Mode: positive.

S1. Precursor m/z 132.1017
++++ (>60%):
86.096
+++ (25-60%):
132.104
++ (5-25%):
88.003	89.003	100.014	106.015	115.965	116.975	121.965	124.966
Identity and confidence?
Tentatively Leucine, CC(C)CC(N)C(=O)O or a related isomer (C6H13NO2, [M+H]+). Likely class: Carboxylic acids and derivatives. Estimated probability 0.65. Eluted at 443 s.
Peak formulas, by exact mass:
- 86.096 C5H12N+ (loss of CH2O2)
Chance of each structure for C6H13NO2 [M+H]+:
- 0.65 Leucine, CC(C)CC(N)C(=O)O
- 0.06 Isoleucine, CCC(C)C(N)C(=O)O
- 0.29 none of these

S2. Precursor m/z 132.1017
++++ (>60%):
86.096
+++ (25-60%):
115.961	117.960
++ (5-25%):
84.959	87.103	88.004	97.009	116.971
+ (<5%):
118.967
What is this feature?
Tentatively Leucine, CC(C)CC(N)C(=O)O or a related isomer (C6H13NO2, [M+H]+). Eluted at 445 s.

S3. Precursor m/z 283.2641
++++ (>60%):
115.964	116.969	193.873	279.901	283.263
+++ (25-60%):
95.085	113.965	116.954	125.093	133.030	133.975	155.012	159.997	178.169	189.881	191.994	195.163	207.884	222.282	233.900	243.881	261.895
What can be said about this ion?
Tentative composition C18H35O2+. This scan alone may not settle the call. Much of the strong signal is not assigned to this ion. Eluted at 446 s.

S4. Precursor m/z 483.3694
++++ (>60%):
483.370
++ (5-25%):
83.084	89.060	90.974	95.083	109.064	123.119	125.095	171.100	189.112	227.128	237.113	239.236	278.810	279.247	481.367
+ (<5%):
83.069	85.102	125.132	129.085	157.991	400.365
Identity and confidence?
By mass alone: 125.132 C9H17+, 89.060 C4H9O2+, 85.102 C6H13+. Commonly read as 89.060 (polyethylene glycol unit), though other structures fit. Eluted at 447 s.

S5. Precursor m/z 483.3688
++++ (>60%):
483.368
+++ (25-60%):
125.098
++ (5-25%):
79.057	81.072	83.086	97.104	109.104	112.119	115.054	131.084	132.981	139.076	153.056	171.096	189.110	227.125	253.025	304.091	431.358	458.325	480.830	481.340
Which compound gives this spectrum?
By mass alone: 139.076 C8H11O2+, 115.054 C9H7+, 83.086 C6H11+. Eluted at 448 s.

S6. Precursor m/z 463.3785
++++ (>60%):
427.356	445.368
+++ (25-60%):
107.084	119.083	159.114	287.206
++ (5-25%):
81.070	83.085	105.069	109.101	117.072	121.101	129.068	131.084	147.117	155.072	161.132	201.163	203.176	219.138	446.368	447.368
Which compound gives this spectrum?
Composition C29H51O4+; not identified further. Eluted at 449 s.

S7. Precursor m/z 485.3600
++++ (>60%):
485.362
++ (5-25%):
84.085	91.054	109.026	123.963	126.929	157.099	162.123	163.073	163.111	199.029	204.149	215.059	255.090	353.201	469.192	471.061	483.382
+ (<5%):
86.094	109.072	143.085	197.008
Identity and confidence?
Composition C29H50NaO4+; not identified further. Another ion of the same compound would help confirm this. Eluted at 451 s.

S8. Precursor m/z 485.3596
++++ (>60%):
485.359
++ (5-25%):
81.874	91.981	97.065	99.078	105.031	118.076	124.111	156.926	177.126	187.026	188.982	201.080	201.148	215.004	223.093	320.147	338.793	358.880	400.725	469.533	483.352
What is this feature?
Composition C29H50NaO4+; not identified further. Another ion of the same compound would help confirm this. Eluted at 452 s.

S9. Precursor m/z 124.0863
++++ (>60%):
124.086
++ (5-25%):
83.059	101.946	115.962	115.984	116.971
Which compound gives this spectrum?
Composition C6H10N3+; not identified further. This scan alone may not settle the call. Eluted at 454 s.

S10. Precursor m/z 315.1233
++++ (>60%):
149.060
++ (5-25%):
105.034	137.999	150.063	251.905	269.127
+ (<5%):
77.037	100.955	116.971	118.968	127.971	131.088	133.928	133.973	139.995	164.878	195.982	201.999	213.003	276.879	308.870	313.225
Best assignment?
Tentatively Diethylene glycol dibenzoate, O=C(OCCOCCOC(=O)c1ccccc1)c1ccccc1 (C18H18O5, [M+H]+). This scan alone may not settle the call. Estimated probability 0.56. Eluted at 459 s.
Peak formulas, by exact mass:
- 149.060 C9H9O2+ (loss of C9H10O3)
- 105.034 C7H5O+
Chance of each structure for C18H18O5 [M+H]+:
- 0.56 Diethylene glycol dibenzoate, O=C(OCCOCCOC(=O)c1ccccc1)c1ccccc1
- 0.44 none of these

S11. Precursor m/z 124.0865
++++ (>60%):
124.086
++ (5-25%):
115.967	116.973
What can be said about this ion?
Composition C6H10N3+; not identified further. This scan alone may not settle the call. Eluted at 460 s.

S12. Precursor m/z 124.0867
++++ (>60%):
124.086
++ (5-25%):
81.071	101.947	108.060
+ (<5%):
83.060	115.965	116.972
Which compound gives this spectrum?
Composition C6H10N3+; not identified further. This scan alone may not settle the call. Eluted at 461 s.

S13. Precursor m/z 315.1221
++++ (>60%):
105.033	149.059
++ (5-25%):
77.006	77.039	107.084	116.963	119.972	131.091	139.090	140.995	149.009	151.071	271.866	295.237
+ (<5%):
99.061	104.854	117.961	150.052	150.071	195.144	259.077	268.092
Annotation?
Tentatively Diethylene glycol dibenzoate, O=C(OCCOCCOC(=O)c1ccccc1)c1ccccc1 or a related isomer (C18H18O5, [M+H]+). This scan alone may not settle the call. Estimated probability 0.54. Eluted at 461 s.
Peak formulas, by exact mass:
- 149.059 C9H9O2+ (loss of C9H10O3)
- 105.033 C7H5O+
- 77.039 C6H5+
Chance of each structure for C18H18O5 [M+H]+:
- 0.46 Diethylene glycol dibenzoate, O=C(OCCOCCOC(=O)c1ccccc1)c1ccccc1
- 0.54 none of these

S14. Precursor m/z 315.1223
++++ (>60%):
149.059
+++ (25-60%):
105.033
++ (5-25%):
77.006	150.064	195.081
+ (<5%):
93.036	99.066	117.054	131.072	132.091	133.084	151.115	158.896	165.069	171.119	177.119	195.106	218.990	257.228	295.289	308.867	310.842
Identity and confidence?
Tentatively Diethylene glycol dibenzoate, O=C(OCCOCCOC(=O)c1ccccc1)c1ccccc1 or a related isomer (C18H18O5, [M+H]+). This scan alone may not settle the call. Estimated probability 0.54. Eluted at 462 s.
Peak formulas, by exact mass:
- 149.059 C9H9O2+ (loss of C9H10O3)
- 105.033 C7H5O+
Chance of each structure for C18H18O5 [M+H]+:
- 0.38 Diethylene glycol dibenzoate, O=C(OCCOCCOC(=O)c1ccccc1)c1ccccc1
- 0.62 none of these

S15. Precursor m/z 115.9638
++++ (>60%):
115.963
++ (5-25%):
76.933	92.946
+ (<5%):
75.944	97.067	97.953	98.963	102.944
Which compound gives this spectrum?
Reads as inorganic or metal-containing ion. Estimated probability 0.80. Eluted at 463 s.

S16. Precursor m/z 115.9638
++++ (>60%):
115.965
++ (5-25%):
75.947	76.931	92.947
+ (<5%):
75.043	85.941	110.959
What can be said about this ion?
Reads as inorganic or metal-containing ion. Estimated probability 0.80. Eluted at 464 s.

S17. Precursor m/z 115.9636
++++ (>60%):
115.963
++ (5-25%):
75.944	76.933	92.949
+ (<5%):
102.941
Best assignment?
Reads as inorganic or metal-containing ion. Estimated probability 0.80. Eluted at 466 s.

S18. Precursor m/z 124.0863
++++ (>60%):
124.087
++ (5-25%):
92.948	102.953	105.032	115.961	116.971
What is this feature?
Composition C6H10N3+; not identified further. This scan alone may not settle the call. Eluted at 466 s.

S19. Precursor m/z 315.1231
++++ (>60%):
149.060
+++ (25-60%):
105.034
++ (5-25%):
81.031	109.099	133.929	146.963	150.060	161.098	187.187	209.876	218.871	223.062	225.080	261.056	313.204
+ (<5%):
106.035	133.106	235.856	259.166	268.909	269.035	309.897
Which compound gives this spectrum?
Tentatively Diethylene glycol dibenzoate, O=C(OCCOCCOC(=O)c1ccccc1)c1ccccc1 or a related isomer (C18H18O5, [M+H]+). This scan alone may not settle the call. Estimated probability 0.67. Eluted at 469 s.
Peak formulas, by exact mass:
- 149.060 C9H9O2+ (loss of C9H10O3)
- 105.034 C7H5O+
Chance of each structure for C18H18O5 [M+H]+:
- 0.42 Diethylene glycol dibenzoate, O=C(OCCOCCOC(=O)c1ccccc1)c1ccccc1
- 0.58 none of these

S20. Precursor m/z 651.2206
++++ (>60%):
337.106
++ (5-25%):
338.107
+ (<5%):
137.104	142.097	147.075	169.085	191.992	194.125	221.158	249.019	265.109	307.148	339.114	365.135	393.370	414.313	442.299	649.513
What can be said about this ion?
Tentative composition C36H36NaO10+. Estimated probability 0.57. Eluted at 470 s.
Peak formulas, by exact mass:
- 337.106 C20H17O5+

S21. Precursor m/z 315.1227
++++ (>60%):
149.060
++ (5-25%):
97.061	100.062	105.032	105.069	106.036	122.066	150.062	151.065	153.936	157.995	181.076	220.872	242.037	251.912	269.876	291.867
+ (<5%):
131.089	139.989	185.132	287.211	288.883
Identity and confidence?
Tentatively Diethylene glycol dibenzoate, O=C(OCCOCCOC(=O)c1ccccc1)c1ccccc1 (C18H18O5, [M+H]+). Estimated probability 0.52. Eluted at 470 s.
Peak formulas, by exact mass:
- 185.132 C14H17+ (loss of C4H2O5)
- 149.060 C9H9O2+ (loss of C9H10O3)
- 105.069 C8H9+
Chance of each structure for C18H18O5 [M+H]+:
- 0.52 Diethylene glycol dibenzoate, O=C(OCCOCCOC(=O)c1ccccc1)c1ccccc1
- 0.48 none of these

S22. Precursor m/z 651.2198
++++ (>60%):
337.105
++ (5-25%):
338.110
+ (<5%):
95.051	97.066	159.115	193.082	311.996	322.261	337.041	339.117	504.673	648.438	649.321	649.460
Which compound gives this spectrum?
Tentative composition C36H36NaO10+. This scan alone may not settle the call. Estimated probability 0.81. Eluted at 471 s.
Peak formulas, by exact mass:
- 339.117 C27H15+

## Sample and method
Sample origin: Homo sapiens
Mass spectrometer: maXis
Clinical group: vaginal birth
Material: stool
Extract: 90% EtOH
Treatment: antibiotic use within <1 month
Dataset: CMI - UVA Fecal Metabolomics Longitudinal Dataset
Tags: CMI, GNPS, Fecal, Metabolomics
Accession: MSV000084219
